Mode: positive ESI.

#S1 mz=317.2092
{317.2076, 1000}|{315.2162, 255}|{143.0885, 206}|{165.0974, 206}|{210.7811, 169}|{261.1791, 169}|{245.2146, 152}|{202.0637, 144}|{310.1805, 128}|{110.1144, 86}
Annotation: Tentative composition C18H30NaO3+. This ion alone may not settle the call. Retention 372 s.

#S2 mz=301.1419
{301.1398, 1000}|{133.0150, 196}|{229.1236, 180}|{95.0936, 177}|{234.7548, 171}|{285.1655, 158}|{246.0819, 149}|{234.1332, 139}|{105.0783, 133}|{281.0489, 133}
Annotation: Ion formula C16H22NaO4+; adduct and structure open. This ion alone may not settle the call. Retention 386 s.

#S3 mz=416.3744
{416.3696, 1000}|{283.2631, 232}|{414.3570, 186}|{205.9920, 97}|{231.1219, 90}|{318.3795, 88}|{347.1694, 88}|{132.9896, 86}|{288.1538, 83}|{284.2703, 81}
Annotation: Tentative composition C24H50NO4+. Retention 392 s.

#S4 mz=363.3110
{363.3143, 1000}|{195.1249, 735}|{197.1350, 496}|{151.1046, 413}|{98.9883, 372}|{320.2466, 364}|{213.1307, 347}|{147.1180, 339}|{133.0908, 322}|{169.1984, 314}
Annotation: Tentative composition C20H43O5+. A better scan would help confirm this. Much of the strong signal is not assigned to this ion. Retention 411 s.

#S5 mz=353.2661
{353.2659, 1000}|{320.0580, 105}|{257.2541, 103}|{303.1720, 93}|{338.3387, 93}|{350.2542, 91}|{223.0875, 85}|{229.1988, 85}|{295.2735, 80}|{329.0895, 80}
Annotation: Tentative composition C19H38NaO4+. This ion alone may not settle the call. Retention 444 s.

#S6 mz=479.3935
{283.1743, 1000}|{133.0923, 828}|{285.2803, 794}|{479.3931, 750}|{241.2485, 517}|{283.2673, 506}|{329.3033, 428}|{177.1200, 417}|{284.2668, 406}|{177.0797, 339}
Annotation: Tentative composition C26H55O7+. Retention 451 s.

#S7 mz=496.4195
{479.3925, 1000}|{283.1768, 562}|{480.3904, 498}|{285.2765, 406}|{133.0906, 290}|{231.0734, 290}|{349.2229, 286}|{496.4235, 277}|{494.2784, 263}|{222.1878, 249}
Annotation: Tentative composition C26H58NO7+. Much of the strong signal is not assigned to this ion. Retention 451 s.

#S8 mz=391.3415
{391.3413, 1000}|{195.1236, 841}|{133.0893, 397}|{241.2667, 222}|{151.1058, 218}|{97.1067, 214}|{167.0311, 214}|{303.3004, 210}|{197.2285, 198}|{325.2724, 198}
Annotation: Tentative composition C22H47O5+. A better scan would help confirm this. Much of the strong signal is not assigned to this ion. Retention 454 s.

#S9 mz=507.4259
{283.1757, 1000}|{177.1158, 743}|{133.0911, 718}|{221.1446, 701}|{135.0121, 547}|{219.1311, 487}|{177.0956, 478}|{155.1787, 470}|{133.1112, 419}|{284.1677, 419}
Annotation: Tentative composition C28H59O7+. Much of the strong signal is not assigned to this ion. Retention 491 s.

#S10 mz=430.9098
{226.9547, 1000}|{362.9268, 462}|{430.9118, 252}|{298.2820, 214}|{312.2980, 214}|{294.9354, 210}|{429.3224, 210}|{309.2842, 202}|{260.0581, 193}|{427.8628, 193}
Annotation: Reads as inorganic or metal-containing ion. A better scan would help confirm this. Retention 582 s.

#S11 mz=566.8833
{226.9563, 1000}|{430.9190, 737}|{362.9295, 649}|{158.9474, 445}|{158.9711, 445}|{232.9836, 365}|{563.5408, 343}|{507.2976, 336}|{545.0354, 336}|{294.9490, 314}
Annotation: Reads as inorganic or metal-containing ion. Retention 582 s.

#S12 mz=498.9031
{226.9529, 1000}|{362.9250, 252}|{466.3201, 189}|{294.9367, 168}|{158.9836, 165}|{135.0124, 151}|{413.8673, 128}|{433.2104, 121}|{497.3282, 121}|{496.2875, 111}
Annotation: Reads as inorganic or metal-containing ion. A better scan would help confirm this. Retention 597 s.

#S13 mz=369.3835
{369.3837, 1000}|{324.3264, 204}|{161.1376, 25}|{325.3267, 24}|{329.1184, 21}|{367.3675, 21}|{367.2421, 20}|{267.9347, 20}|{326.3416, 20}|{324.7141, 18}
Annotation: Tentative composition C23H49N2O+. Retention 602 s.
Structure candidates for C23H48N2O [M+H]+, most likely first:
- Stearamidopropyl dimethylamine, CCCCCCCCCCCCCCCCCC(=O)NCCCN(C)C: 46%
- N-[3-(dimethylamino)propyl]-16-methylheptadecanamide, CC(C)CCCCCCCCCCCCCCC(=O)NCCCN(C)C: 7%
- none of these: 47%
Peak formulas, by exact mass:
- m/z 369.3837 C23H49N2O+ (precursor)
- m/z 326.3416 C21H44NO+ loss of C2H5N
- m/z 324.3264 C21H42NO+ loss of C2H7N

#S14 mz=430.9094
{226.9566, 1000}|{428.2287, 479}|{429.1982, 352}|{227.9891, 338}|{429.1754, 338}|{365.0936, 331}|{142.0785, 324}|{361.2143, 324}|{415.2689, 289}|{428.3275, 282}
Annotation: Reads as inorganic or metal-containing ion. A better scan would help confirm this. Retention 607 s.

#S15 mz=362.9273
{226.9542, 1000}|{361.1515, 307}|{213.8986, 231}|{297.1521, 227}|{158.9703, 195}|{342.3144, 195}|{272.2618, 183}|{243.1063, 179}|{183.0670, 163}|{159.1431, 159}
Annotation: Reads as inorganic or metal-containing ion. A better scan would help confirm this. Retention 609 s.

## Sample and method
Species: Homo sapiens
Mass spectrometer: maXis
Sample: material: skin swab
Project: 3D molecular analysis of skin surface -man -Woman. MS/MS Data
